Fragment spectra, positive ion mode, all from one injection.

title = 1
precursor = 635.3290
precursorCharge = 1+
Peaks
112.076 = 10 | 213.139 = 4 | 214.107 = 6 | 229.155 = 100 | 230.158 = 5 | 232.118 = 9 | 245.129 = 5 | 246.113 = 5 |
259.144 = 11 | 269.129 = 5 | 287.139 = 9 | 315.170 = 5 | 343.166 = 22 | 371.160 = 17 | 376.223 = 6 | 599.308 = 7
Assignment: Tentative formulas, best first: C31H47N4O10+ 0.15. Low-mass fragments fit 112.076 C6H10NO+. It comes off at 3.9 min.

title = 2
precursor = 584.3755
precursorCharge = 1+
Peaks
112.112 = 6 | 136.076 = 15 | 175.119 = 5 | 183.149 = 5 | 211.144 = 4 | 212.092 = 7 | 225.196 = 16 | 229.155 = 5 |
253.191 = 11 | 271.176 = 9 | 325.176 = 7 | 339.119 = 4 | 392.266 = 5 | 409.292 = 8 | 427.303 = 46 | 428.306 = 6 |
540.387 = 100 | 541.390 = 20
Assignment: Precursor loses CO2 to 540.387. Low-mass fragments fit 136.076 C8H10NO+, 112.112 C7H14N+. It comes off at 3.8 min.

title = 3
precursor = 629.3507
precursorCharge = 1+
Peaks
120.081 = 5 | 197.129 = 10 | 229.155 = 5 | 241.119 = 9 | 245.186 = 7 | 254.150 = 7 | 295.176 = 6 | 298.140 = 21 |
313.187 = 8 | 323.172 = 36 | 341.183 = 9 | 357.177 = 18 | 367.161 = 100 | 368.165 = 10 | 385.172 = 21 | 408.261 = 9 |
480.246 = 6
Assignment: Ion formula probably C28H49N6O10+. It comes off at 3.8 min.
Assigned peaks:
- m/z 197.129 C10H17N2O2+
- m/z 229.155 C11H21N2O3+
- m/z 241.119 C11H17N2O4+
- m/z 245.186 C12H25N2O3+
- m/z 254.150 C12H20N3O3+
- m/z 298.140 C13H20N3O5+
- m/z 323.172 C15H23N4O4+
- m/z 341.183 C15H25N4O5+
- m/z 385.172 C16H25N4O7+
- m/z 480.246 C22H34N5O7+

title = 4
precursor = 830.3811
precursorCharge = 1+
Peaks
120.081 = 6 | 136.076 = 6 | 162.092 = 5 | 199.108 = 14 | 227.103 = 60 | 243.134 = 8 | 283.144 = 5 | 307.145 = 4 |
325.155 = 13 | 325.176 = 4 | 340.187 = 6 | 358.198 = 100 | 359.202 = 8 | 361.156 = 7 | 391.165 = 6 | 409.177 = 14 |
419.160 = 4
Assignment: Low-mass fragments fit 136.076 C8H10NO+. It comes off at 3.9 min.

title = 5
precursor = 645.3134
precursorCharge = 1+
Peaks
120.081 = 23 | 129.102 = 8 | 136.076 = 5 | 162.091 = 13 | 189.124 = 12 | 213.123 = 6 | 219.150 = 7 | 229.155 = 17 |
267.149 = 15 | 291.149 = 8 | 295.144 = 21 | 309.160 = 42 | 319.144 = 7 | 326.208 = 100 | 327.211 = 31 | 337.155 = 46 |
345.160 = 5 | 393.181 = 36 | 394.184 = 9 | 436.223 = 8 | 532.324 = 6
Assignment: Tentative formulas, best first: C32H45N4O10+ 0.15. It comes off at 3.9 min.

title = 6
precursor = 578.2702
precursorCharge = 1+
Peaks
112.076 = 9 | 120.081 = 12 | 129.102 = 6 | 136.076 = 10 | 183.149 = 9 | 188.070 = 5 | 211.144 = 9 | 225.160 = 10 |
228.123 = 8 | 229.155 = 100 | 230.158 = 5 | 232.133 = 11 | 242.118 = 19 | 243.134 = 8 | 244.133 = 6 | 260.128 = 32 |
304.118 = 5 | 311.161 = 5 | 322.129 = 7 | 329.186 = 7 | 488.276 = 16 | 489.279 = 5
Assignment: Tentative formulas, best first: C28H40N3O10+ 0.09. Low-mass fragments fit 136.076 C8H10NO+, 112.076 C6H10NO+. It comes off at 3.7 min.

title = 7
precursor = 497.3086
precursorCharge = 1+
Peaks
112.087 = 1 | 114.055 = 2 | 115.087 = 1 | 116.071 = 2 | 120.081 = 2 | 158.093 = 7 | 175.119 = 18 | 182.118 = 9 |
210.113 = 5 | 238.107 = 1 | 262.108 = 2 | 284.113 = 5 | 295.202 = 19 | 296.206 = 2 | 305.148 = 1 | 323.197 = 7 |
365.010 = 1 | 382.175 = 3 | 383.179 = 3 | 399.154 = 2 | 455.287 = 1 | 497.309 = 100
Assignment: Tentative formulas, best first: C23H41N6O6+ 0.31. Low-mass fragments fit 158.093 C6H12N3O2+, 116.071 C5H10NO2+, 114.055 C5H8NO2+. It comes off at 3.8 min.

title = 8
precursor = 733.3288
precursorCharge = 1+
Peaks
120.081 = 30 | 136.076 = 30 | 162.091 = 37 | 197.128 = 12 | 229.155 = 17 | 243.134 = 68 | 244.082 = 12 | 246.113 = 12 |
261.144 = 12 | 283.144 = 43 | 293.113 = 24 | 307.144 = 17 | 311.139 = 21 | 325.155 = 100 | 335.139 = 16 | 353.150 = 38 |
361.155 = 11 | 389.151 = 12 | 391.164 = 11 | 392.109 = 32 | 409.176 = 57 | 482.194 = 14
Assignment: Low-mass fragments fit 136.076 C8H10NO+. It comes off at 3.8 min.

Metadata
Organism: Mitsuaria sp. BK037
MS platform: Q Exactive
Extract: methanol-water (1:1)
Strain: Mitsuaria sp. BK037
Medium: R2A
Method: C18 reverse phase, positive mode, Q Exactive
Material: culture supernatant
Dataset: Populus trees 153 microbial isolates
Keywords: Populus tree, Plant-microbiome
